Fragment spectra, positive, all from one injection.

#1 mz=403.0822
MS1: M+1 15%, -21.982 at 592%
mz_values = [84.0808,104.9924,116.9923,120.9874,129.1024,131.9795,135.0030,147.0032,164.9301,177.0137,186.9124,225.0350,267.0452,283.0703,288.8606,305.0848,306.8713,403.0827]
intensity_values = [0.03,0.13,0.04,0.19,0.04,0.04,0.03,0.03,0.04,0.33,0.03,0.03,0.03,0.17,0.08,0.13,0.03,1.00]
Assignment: Low-mass fragments fit 129.1024 C6H13N2O+, 84.0808 C5H10N+. Observed at 1.1 min. Collision energy 35.

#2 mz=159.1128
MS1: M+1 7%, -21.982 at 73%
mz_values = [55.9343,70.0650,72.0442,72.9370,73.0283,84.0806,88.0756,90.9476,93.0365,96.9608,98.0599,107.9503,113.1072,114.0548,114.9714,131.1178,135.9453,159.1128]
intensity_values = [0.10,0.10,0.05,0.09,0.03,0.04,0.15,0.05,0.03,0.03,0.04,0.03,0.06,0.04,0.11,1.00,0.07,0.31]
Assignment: [M+H]+ of C7H14N2O2, probably 4-(2-hydroxyethyl)piperazine-1-carbaldehyde, O=CN1CCN(CCO)CC1. Class: Diazinanes. Observed at 1.1 min. Collision energy 35.
Candidates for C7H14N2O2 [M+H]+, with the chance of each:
  4-(2-hydroxyethyl)piperazine-1-carbaldehyde, O=CN1CCN(CCO)CC1 (71%)
  1-(2-hydroxyethyl)-3-methylpiperazin-2-one, CC1NCCN(CCO)C1=O (3%)
  not listed (26%)
Annotated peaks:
  70.0650 = C4H8N+ (C3H7NO2 lost)
  72.0442 = C3H6NO+ (C4H9NO lost)
  88.0756 = C4H10NO+ (C3H5NO lost)
  113.1072 = C6H13N2+ (CH2O2 lost)
  131.1178 = C6H15N2O+ (CO lost)
  159.1128 = C7H15N2O2+ precursor

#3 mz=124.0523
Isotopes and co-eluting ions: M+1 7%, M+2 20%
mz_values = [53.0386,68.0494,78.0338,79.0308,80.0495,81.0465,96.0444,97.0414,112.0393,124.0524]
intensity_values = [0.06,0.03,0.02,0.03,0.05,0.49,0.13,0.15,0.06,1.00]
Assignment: Mass differences fit HCN to 97.0414, HNCO to 81.0465. Low-mass fragments fit 96.0444 C5H6NO+, 80.0495 C5H6N+, 68.0494 C4H6N+, 53.0386 C4H5+. Observed at 1.1 min. Collision energy 35.

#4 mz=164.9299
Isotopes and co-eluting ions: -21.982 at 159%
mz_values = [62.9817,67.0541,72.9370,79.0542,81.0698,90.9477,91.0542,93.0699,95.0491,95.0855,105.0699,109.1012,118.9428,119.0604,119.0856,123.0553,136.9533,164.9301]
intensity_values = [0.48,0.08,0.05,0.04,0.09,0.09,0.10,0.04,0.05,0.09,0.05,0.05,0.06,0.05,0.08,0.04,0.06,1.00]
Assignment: Unknown. Observed at 1.1 min. Collision energy 35.

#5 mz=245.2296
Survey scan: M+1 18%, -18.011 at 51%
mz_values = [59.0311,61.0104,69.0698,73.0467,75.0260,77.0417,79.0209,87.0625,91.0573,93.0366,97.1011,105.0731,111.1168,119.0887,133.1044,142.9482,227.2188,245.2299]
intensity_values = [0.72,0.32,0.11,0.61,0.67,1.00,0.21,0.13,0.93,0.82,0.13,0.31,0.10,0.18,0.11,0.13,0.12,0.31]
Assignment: Mass differences fit H2O to 227.2188. Observed at 1.2 min. Collision energy 35.

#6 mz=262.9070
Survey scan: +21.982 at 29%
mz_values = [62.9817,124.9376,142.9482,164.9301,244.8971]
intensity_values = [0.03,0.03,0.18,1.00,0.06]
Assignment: Likely inorganic or metal-containing ion. Observed at 1.1 min. Collision energy 35.

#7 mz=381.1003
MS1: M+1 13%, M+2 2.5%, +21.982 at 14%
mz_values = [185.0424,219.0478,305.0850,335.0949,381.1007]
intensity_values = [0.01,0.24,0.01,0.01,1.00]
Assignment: Likely Lactobionic acid, O=C(O)C(O)C(O)C(OC1OC(CO)C(O)C(O)C1O)C(O)CO or a close isomer (C12H22O12, [M+Na]+). Observed at 1.2 min. Collision energy 35.
Candidates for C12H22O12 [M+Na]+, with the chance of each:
  Lactobionic acid, O=C(O)C(O)C(O)C(OC1OC(CO)C(O)C(O)C1O)C(O)CO (44%)
  melibionic acid, O=C(O)C(O)C(O)C(O)C(O)COC1OC(CO)C(O)C(O)C1O (5%)
  not listed (51%)
Annotated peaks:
  185.0424 = C6H10NaO5+
  219.0478 = C6H12NaO7+
  305.0850 = C10H18NaO9+ (C2H4O3 lost)
  335.0949 = C11H20NaO10+ (CH2O2 lost)
  381.1007 = C12H22NaO12+ precursor

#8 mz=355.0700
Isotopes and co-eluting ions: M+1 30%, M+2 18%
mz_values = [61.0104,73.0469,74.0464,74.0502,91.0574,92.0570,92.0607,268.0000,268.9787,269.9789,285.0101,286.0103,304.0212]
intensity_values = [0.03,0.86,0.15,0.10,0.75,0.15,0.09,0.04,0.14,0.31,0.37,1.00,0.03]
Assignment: Likely siloxane background ion. A better scan would help confirm this. Observed at 1.1 min. Collision energy 35.

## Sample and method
Sample origin: Homo sapiens
Mass spectrometer: Thermo Orbitrap Fusion Lumos Tribrid
This injection: material: pre-infusion CD19 CAR-T cells; clinical group: leukemia; method: reversed-phase positive mode; outcome: Long term responders; sample source: CAR-T cells
Dataset: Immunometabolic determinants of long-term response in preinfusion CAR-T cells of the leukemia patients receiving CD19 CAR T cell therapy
